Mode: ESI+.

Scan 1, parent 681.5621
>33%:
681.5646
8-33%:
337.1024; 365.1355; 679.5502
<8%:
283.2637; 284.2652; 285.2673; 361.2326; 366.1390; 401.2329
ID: Reads as inorganic or metal-containing ion. This scan alone may not settle the call. Eluted at 11.4 min.

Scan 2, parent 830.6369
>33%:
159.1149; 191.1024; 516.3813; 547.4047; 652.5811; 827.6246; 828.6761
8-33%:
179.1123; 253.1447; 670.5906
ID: No annotation. Eluted at 12.2 min.

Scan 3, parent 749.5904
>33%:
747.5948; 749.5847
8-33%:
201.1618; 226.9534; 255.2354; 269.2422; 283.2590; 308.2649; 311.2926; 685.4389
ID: No annotation. Eluted at 12.7 min.

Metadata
Organism: Homo sapiens
Instrument: maXis
Study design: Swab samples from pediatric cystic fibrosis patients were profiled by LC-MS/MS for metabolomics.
Method: maXis LC-MS/MS
Clinical group: pediatric cystic fibrosis
Project: Pediatric CF samples
